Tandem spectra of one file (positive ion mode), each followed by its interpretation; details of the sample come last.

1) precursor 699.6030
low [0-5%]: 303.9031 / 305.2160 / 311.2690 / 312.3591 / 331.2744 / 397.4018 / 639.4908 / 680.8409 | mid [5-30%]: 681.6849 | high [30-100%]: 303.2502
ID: Composition C47H80NaO2+; not identified further. A better scan would help confirm this. Some main peaks are unassigned, so the spectrum may be mixed. Retention 29.2 min.

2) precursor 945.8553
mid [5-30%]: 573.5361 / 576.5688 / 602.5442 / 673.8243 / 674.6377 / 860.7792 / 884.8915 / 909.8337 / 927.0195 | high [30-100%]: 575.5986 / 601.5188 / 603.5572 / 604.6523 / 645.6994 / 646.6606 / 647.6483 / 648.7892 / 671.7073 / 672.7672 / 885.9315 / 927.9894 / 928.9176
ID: Tentative composition C59H113N2O6+. Another ion of the same compound would help confirm this. Estimated probability 0.66. Retention 28.8 min.
Fragment ions: 573.5361 C37H69N2O2+; 576.5688 C38H74NO2+; 601.5188 C39H69O4+; 645.6994 C44H89N2+; 671.7073 C47H91O+; 860.7792 C55H104O6+•; 909.8337 C59H109N2O4+

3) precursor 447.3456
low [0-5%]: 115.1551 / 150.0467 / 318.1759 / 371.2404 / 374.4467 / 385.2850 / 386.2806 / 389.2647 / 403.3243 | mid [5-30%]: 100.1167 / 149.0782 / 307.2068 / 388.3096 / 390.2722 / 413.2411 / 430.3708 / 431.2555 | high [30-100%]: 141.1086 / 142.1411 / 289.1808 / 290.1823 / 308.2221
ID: Tentative composition C28H47O4+. Some main peaks are unassigned, so the spectrum may be mixed. Retention 29.2 min.

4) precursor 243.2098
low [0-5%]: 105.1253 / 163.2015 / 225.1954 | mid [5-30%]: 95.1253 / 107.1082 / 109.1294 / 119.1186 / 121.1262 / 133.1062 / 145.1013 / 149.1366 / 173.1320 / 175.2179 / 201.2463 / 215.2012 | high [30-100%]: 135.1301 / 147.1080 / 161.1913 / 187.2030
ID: Composition C18H27+; not identified further. A better scan would help confirm this. Some main peaks are unassigned, so the spectrum may be mixed. Retention 29.4 min.

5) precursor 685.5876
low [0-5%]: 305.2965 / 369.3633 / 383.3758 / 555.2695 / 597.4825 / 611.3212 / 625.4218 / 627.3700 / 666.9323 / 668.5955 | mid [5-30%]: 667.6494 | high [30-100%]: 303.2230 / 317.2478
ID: Composition C46H78NaO2+; not identified further. A better scan would help confirm this. Retention 29.0 min.

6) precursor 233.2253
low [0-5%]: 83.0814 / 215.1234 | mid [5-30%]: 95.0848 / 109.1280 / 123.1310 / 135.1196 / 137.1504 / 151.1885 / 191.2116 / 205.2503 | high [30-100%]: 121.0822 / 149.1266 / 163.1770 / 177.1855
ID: Tentative composition C17H29+. A better scan would help confirm this. Some main peaks are unassigned, so the spectrum may be mixed. Retention 28.7 min.

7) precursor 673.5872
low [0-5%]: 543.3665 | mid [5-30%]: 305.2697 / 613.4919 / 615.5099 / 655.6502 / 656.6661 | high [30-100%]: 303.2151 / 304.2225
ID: Composition C45H78NaO2+; not identified further. A better scan would help confirm this. Retention 29.0 min.

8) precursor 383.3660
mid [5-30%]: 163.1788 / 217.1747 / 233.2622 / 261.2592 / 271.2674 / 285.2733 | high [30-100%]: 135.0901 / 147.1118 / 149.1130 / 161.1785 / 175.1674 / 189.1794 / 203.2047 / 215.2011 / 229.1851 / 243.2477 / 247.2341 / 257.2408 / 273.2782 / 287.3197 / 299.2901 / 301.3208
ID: Composition C28H47+; not identified further. A better scan would help confirm this. Some main peaks are unassigned, so the spectrum may be mixed. Retention 28.9 min.

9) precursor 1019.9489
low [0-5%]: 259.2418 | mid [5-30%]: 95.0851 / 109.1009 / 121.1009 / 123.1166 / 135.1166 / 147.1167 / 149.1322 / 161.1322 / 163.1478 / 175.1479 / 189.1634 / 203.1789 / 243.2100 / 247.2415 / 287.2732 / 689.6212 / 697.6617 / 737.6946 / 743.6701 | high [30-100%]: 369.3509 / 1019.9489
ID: C72H123O2+; most likely C72H122O2 as [M+H]+. No structure assigned. A better scan would help confirm this. Estimated probability 0.71. Retention 29.4 min.
Possible structures for C72H122O2 [M+H]+ (probability): CC(C)CCCC(C)C1CCC2C3CC=C4CC(CCCCCCCCC=CCCCCCCCC(=O)OC5CCC6(C)C(=CCC7C6CCC6(C)C(C(C)CCCC(C)C)CCC76)C5)CCC4(C)C3CCC12C: 0.25; other: 0.75
Fragment ions: 95.0851 C7H11+; 109.1009 C8H13+; 121.1009 C9H13+; 123.1166 C9H15+; 135.1166 C10H15+; 147.1167 C11H15+; 149.1322 C11H17+; 161.1322 C12H17+; 163.1478 C12H19+; 175.1479 C13H19+; 189.1634 C14H21+; 203.1789 C15H23+; 243.2100 C18H27+; 247.2415 C18H31+; 259.2418 C19H31+; 287.2732 C21H35+; 369.3509 C27H45+; 689.6212 C48H81O2+; 697.6617 C51H85+; 737.6946 C54H89+; 743.6701 C52H87O2+; 1019.9489 precursor

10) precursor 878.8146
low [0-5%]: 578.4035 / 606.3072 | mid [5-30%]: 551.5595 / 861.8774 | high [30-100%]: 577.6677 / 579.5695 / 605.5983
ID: Tentative composition C55H108NO6+. Retention 28.8 min.

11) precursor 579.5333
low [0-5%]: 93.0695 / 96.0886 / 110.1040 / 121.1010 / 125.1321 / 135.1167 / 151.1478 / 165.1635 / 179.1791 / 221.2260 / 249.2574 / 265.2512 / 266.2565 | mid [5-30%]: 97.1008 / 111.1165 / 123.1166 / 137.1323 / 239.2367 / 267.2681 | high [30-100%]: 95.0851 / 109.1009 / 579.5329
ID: Tentative composition C37H71O4+. Retention 28.9 min.
Fragment ions: 95.0851 C7H11+; 97.1008 C7H13+; 109.1009 C8H13+; 111.1165 C8H15+; 121.1010 C9H13+; 123.1166 C9H15+; 125.1321 C9H17+; 135.1167 C10H15+; 137.1323 C10H17+; 151.1478 C11H19+; 165.1635 C12H21+; 221.2260 C16H29+; 239.2367 C16H31O+; 249.2574 C18H33+; 267.2681 C18H35O+; 579.5329 precursor

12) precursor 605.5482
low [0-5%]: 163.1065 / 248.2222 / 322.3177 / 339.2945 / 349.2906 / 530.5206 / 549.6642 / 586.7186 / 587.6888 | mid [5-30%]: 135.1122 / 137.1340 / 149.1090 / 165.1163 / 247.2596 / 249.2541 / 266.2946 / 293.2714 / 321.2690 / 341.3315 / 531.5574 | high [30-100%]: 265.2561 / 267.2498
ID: Tentative composition C39H73O4+. Retention 28.8 min.

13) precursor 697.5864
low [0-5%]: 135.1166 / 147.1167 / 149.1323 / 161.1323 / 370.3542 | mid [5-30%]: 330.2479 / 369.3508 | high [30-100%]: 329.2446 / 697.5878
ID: C47H78NaO2+; most likely C47H78O2 as [M+Na]+. No structure assigned. Estimated probability 0.95. Retention 28.7 min.
Fragment ions: 329.2446 C20H34NaO2+; 369.3508 C27H45+; 697.5878 precursor

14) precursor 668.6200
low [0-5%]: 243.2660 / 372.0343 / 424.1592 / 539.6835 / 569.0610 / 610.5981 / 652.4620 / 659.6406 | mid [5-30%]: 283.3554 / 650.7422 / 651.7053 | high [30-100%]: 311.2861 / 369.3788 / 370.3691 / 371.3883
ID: Tentative composition C41H82NO5+. A better scan would help confirm this. Retention 28.7 min.

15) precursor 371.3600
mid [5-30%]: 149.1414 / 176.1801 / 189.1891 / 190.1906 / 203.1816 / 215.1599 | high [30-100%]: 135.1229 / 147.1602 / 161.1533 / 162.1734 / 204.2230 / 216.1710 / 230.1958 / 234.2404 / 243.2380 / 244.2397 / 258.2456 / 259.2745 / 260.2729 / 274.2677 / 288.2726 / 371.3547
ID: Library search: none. No formula scored well. By mass alone: 161.1533 C9H21O2+, 147.1602 C6H19N4+. Retention 29.3 min.

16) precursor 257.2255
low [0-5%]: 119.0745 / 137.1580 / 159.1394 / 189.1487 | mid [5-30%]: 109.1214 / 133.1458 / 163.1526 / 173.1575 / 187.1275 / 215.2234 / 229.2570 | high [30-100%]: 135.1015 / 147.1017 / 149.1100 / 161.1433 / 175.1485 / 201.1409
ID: Composition C19H29+; not identified further. A better scan would help confirm this. Some main peaks are unassigned, so the spectrum may be mixed. Retention 29.4 min.

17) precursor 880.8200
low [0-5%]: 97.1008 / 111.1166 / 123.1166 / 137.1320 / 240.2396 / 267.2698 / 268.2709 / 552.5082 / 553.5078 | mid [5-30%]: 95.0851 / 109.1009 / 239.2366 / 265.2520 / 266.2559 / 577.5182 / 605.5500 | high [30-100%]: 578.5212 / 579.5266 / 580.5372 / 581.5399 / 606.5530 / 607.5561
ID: Composition C55H108NO6+; not identified further. The selected precursor is its M+2 isotope peak. Retention 28.8 min.

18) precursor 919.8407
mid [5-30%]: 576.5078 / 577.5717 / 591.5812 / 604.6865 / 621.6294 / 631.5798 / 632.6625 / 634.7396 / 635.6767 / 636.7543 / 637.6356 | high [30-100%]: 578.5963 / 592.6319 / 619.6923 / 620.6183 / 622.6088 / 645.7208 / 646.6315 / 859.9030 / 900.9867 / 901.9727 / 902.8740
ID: Tentative composition C57H111N2O6+. Another ion of the same compound would help confirm this. Retention 28.9 min.

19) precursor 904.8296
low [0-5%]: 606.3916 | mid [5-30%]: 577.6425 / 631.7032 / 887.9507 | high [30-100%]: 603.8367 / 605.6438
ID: Tentative composition C57H110NO6+. Retention 28.8 min.

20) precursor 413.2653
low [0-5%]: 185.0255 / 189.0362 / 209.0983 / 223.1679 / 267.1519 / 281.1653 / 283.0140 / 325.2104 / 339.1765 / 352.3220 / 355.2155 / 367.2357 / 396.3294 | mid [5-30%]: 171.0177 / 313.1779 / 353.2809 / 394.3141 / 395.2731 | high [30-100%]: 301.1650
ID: Tentative composition C24H38NaO4+. A better scan would help confirm this. Retention 29.1 min.

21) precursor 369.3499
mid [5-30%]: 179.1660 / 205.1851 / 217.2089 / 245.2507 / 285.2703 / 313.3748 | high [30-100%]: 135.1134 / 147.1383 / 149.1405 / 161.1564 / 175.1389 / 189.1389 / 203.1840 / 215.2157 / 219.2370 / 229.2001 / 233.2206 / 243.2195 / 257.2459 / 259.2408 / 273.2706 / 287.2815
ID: Tentative composition C27H45+. A better scan would help confirm this. Some main peaks are unassigned, so the spectrum may be mixed. Retention 28.8 min.

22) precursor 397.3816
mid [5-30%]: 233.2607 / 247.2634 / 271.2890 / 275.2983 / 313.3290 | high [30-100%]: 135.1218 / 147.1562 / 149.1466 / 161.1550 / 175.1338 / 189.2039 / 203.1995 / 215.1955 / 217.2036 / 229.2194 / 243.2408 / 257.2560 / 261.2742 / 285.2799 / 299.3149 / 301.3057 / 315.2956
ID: Tentative composition C29H49+. A better scan would help confirm this. Some main peaks are unassigned, so the spectrum may be mixed. Retention 29.1 min.

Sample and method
Organism: Homo sapiens
MS platform: LTQ Velos ETD
Study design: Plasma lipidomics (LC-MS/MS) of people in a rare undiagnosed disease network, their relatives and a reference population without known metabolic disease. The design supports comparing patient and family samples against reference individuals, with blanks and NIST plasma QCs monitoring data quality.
Method: LC-MS/MS lipidomics positive mode
Material: blood plasma
Clinical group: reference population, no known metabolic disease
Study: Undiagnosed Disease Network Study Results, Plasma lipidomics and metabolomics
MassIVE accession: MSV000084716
